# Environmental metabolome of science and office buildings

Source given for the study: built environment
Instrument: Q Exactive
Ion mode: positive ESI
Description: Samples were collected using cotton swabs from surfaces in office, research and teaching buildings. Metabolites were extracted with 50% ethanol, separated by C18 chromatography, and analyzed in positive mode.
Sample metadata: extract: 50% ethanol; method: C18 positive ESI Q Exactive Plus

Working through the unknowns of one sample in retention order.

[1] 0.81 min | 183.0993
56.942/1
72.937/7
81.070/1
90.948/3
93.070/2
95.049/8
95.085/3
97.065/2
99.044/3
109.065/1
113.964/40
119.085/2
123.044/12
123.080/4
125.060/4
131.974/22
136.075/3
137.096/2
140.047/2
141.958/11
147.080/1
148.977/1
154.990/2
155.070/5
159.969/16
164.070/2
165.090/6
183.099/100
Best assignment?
Best ion formula, uncertain: C6H11N6O+. A better scan would help confirm this.

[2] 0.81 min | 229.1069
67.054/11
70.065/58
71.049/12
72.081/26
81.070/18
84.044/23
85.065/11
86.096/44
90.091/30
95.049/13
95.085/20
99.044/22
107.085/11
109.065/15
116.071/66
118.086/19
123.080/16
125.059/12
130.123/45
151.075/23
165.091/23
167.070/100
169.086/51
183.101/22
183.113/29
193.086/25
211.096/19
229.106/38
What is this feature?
Neutral losses: 2 H2O to 193.086, CH2O2 to 183.101, C2H4O2 to 169.086, CH2O2 + H2O to 165.091. Fragments with one fitting formula: 169.086 C9H13O3+, 165.091 C10H13O2+, 151.075 C9H11O2+, 125.059 C7H9O2+, 118.086 C5H12NO2+, 109.065 C7H9O+, 107.085 C8H11+, 99.044 C5H7O2+, 95.085 C7H11+, 95.049 C6H7O+, 90.091 C4H12NO+, 86.096 C5H12N+, 85.065 C5H9O+, 84.044 C4H6NO+, 81.070 C6H9+, 72.081 C4H10N+, 71.049 C4H7O+, 70.065 C4H8N+, 67.054 C5H7+. Possible markers: 86.096 (leucine or isoleucine immonium), 84.044 (glutamate or glutamine fragment), 70.065 (proline immonium).

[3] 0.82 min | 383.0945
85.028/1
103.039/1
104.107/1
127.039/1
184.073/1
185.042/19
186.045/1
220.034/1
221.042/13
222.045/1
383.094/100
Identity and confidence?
Likely Benzoic acid + 1O, 2MeO, O-Hex, COc1cc(C(=O)OC2OC(CO)C(O)C(O)C2O)cc(OC)c1O or a close isomer (C15H20O10, [M+Na]+). Class: Tannins.
Peak assignments: m/z 127.039 C6H7O3+; m/z 185.042 C6H10NaO5+ (C9H10O5 lost); m/z 221.042 C9H10NaO5+ (C6H10O5 lost); m/z 383.094 precursor
Structure candidates for C15H20O10 [M+Na]+, most likely first: Benzoic acid + 1O, 2MeO, O-Hex, COc1cc(C(=O)OC2OC(CO)C(O)C(O)C2O)cc(OC)c1O (0.13); Glucosyringic acid, COc1cc(C(=O)O)cc(OC)c1OC1OC(CO)C(O)C(O)C1O (0.04); something else (0.83)

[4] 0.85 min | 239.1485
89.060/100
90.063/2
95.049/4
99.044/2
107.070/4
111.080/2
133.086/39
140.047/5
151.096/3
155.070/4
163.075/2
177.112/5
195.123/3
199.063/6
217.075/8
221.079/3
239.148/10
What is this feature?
Likely pentaethylene glycol, OCCOCCOCCOCCOCCO (C10H22O6, [M+H]+). Class: Organooxygen compounds.
Peak assignments: m/z 89.060 C4H9O2+ (C6H14O4 lost); m/z 133.086 C6H13O3+ (C4H10O3 lost); m/z 177.112 C8H17O4+ (C2H6O2 lost); m/z 239.148 precursor
Structure candidates for C10H22O6 [M+H]+, most likely first: pentaethylene glycol, OCCOCCOCCOCCOCCO (0.87); something else (0.13)

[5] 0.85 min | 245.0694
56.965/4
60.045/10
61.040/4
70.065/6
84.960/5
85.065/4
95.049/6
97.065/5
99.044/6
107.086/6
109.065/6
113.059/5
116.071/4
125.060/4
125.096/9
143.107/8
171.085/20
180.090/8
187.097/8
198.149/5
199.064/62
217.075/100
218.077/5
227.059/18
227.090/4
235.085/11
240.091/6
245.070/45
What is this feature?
Reads as metal adduct ion.

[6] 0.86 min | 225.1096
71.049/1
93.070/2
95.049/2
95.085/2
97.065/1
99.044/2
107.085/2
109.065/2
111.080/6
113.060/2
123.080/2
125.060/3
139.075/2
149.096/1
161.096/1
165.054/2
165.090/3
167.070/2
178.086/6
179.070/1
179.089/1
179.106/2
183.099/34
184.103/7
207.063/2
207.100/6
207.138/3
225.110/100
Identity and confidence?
Best ion formula, uncertain: C10H18NaO4+.
Peak assignments: m/z 71.049 C4H7O+ (C6H11NaO3 lost); m/z 93.070 C7H9+ (C3H9NaO4 lost); m/z 95.049 C6H7O+ (C4H11NaO3 lost); m/z 95.085 C7H11+ (C3H7NaO4 lost); m/z 99.044 C5H7O2+ (C5H11NaO2 lost); m/z 107.085 C8H11+ (C2H7NaO4 lost); m/z 109.065 C7H9O+ (C3H9NaO3 lost); m/z 111.080 C7H11O+ (C3H7NaO3 lost); m/z 113.060 C6H9O2+ (C4H9NaO2 lost); m/z 125.060 C7H9O2+ (C3H9NaO2 lost); m/z 139.075 C8H11O2+ (C2H7NaO2 lost); m/z 149.096 C10H13O+ (H5NaO3 lost); m/z 165.090 C10H13O2+ (H5NaO2 lost); m/z 183.099 C8H16NaO3+ (C2H2O lost); m/z 207.100 C10H16NaO3+ (H2O lost); m/z 225.110 precursor

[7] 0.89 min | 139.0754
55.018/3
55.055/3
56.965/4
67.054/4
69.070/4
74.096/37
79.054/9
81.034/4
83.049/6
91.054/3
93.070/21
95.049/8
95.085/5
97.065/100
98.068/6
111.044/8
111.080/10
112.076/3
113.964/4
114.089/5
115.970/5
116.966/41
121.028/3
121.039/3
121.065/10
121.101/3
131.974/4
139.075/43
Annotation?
Ion C8H11O2+, likely [M+H]+ of C8H10O2; structure open.
Peak assignments: m/z 79.054 C6H7+ (C2H4O2 lost); m/z 81.034 C5H5O+ (C3H6O lost); m/z 83.049 C5H7O+ (C3H4O lost); m/z 93.070 C7H9+ (CH2O2 lost); m/z 95.049 C6H7O+ (C2H4O lost); m/z 95.085 C7H11+ (CO2 lost); m/z 97.065 C6H9O+ (C2H2O lost); m/z 111.044 C6H7O2+ (C2H4 lost); m/z 111.080 C7H11O+ (CO lost); m/z 121.065 C8H9O+ (H2O lost); m/z 139.075 precursor

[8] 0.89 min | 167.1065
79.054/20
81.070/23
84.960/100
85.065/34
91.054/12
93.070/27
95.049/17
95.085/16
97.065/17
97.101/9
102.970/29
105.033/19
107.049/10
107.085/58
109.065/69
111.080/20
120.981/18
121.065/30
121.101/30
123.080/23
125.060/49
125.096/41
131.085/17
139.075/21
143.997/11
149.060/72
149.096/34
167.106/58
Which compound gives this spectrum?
Ion C10H15O2+, likely [M+H]+ of C10H14O2; structure open.
Peak assignments: m/z 79.054 C6H7+ (C4H8O2 lost); m/z 81.070 C6H9+ (C4H6O2 lost); m/z 85.065 C5H9O+ (C5H6O lost); m/z 91.054 C7H7+ (C3H8O2 lost); m/z 93.070 C7H9+ (C3H6O2 lost); m/z 95.049 C6H7O+ (C4H8O lost); m/z 95.085 C7H11+ (C3H4O2 lost); m/z 97.065 C6H9O+ (C4H6O lost); m/z 97.101 C7H13+ (C3H2O2 lost); m/z 105.033 C7H5O+ (C3H10O lost); m/z 107.049 C7H7O+ (C3H8O lost); m/z 107.085 C8H11+ (C2H4O2 lost); m/z 109.065 C7H9O+ (C3H6O lost); m/z 111.080 C7H11O+ (C3H4O lost); m/z 121.065 C8H9O+ (C2H6O lost); m/z 121.101 C9H13+ (CH2O2 lost); m/z 125.060 C7H9O2+ (C3H6 lost); m/z 125.096 C8H13O+ (C2H2O lost); m/z 131.085 C10H11+ (2 H2O lost); m/z 139.075 C8H11O2+ (C2H4 lost); m/z 149.096 C10H13O+ (H2O lost); m/z 167.106 precursor

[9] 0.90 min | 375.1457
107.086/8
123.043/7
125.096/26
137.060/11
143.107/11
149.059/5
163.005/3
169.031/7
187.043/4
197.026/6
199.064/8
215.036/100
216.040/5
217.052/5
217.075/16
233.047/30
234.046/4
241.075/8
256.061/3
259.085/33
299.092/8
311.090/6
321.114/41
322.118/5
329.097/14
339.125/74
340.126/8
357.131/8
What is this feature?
Neutral losses: 2 H2O to 339.125, 3 H2O to 321.114. Fragments with one fitting formula: 143.107 C8H15O2+, 137.060 C8H9O2+, 125.096 C8H13O+, 107.086 C8H11+.

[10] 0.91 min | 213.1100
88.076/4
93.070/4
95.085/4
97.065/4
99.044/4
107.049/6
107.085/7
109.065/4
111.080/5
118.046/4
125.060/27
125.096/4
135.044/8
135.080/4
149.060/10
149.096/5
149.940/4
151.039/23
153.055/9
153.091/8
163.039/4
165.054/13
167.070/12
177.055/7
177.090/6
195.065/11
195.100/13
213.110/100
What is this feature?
Best ion formula, uncertain: C9H18NaO4+. This spectrum alone may not be enough to confirm it.

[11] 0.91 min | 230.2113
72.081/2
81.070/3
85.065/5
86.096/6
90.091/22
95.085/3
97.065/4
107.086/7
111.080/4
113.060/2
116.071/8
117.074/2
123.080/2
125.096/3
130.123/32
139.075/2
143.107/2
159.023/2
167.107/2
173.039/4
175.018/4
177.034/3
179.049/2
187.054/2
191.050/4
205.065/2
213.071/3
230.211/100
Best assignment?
Ion C13H28NO2+, likely [M+H]+ of C13H27NO2; structure open.
Peak assignments: m/z 72.081 C4H10N+ (C9H18O2 lost); m/z 81.070 C6H9+ (C7H19NO2 lost); m/z 85.065 C5H9O+ (C8H19NO lost); m/z 86.096 C5H12N+ (C8H16O2 lost); m/z 90.091 C4H12NO+ (C9H16O lost); m/z 95.085 C7H11+ (C6H17NO2 lost); m/z 97.065 C6H9O+ (C7H19NO lost); m/z 107.086 C8H11+ (C5H17NO2 lost); m/z 111.080 C7H11O+ (C6H17NO lost); m/z 113.060 C6H9O2+ (C7H19N lost); m/z 116.071 C5H10NO2+ (C8H18 lost); m/z 125.096 C8H13O+ (C5H15NO lost); m/z 130.123 C7H16NO+ (C6H12O lost); m/z 143.107 C8H15O2+ (C5H13N lost); m/z 230.211 precursor

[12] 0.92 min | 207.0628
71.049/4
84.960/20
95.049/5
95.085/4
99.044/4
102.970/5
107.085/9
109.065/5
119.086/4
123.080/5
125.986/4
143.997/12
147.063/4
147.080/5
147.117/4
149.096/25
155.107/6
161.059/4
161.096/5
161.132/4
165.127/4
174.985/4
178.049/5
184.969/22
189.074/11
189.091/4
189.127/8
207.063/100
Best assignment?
Composition C9H12NaO4+; not identified further. This ion alone may not settle the call.

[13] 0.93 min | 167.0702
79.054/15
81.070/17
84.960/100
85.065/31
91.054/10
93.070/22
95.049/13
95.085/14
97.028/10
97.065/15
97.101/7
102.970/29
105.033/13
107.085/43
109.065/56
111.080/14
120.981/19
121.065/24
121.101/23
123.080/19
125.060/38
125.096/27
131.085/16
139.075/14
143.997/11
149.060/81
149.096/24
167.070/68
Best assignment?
Ion C9H11O3+, likely [M+H]+ of C9H10O3; structure open.
Peak assignments: m/z 79.054 C6H7+ (C3H4O3 lost); m/z 81.070 C6H9+ (C3H2O3 lost); m/z 85.065 C5H9O+ (C4H2O2 lost); m/z 91.054 C7H7+ (C2H4O3 lost); m/z 93.070 C7H9+ (C2H2O3 lost); m/z 95.049 C6H7O+ (C3H4O2 lost); m/z 95.085 C7H11+ (C2O3 lost); m/z 97.028 C5H5O2+ (C4H6O lost); m/z 97.065 C6H9O+ (C3H2O2 lost); m/z 105.033 C7H5O+ (C2H6O2 lost); m/z 109.065 C7H9O+ (C2H2O2 lost); m/z 111.080 C7H11O+ (C2O2 lost); m/z 121.065 C8H9O+ (CH2O2 lost); m/z 125.060 C7H9O2+ (C2H2O lost); m/z 139.075 C8H11O2+ (CO lost); m/z 149.060 C9H9O2+ (H2O lost); m/z 167.070 precursor
Structure candidates for C9H10O3 [M+H]+, most likely first: 3-phenyllactic acid, O=C(O)C(O)Cc1ccccc1 (0.06); 3-[5-(hydroxymethyl)furan-2-yl]-2-methylprop-2-enal, CC(C=O)=Cc1ccc(CO)o1 (0.04); something else (0.90)

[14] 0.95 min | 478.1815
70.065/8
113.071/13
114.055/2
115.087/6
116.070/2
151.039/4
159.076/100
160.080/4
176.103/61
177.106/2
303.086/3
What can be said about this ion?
Candidate ion formulas, none certain: C22H28N3O9+, score 0.64. Top candidate: [M+H]+ of C22H27N3O9. If C22H28N3O9+: main product ions: 176.103 C6H14N3O3+, 159.076 C6H11N2O3+, 115.087 C5H11N2O+, 113.071 C5H9N2O+, 70.065 C4H8N+.

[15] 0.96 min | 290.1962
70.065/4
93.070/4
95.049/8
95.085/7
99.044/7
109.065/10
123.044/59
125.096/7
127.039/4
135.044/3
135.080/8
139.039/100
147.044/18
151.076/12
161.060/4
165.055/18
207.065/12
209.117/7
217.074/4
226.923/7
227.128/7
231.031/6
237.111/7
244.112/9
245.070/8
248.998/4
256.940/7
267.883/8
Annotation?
Fragments with one fitting formula: 125.096 C8H13O+, 99.044 C5H7O2+, 95.085 C7H11+.

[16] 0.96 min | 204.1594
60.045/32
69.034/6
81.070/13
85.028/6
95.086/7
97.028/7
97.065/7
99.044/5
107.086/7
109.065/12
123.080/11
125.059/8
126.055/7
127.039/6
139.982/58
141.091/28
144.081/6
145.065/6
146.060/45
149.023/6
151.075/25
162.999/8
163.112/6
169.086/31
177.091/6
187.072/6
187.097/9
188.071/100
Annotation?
Best ion formula, uncertain: C10H22NO3+. A better scan would help confirm this. Some main peaks are unassigned, so the spectrum may be mixed.

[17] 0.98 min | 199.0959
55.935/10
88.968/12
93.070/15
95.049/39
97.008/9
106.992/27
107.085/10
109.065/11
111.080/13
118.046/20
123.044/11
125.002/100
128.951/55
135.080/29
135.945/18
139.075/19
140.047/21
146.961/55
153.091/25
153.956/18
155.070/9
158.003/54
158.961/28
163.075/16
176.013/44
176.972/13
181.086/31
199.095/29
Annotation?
Ion C10H15O4+, likely [M+H]+ of C10H14O4; structure open. Some main peaks are unassigned, so the spectrum may be mixed.

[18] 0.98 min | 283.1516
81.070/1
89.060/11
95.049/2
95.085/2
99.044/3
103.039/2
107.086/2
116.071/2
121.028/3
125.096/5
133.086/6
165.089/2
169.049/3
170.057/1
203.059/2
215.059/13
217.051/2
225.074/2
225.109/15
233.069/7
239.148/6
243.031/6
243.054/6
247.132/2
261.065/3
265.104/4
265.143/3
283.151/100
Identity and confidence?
Best ion formula, uncertain: C13H24NaO5+.

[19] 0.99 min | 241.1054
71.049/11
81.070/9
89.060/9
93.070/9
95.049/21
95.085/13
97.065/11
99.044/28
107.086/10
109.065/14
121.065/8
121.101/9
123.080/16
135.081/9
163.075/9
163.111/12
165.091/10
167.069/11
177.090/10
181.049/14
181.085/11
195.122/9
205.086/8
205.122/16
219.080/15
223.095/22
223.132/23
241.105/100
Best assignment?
Neutral losses: H2O to 223.095, C2H4O2 to 181.085, CH2O2 + H2O to 177.090. Fragments with one fitting formula: 163.111 C11H15O+, 135.081 C9H11O+, 121.101 C9H13+, 121.065 C8H9O+, 109.065 C7H9O+, 107.086 C8H11+, 99.044 C5H7O2+, 97.065 C6H9O+, 95.085 C7H11+, 95.049 C6H7O+, 93.070 C7H9+, 89.060 C4H9O2+, 81.070 C6H9+, 71.049 C4H7O+. Possible markers: 89.060 (polyethylene glycol unit).
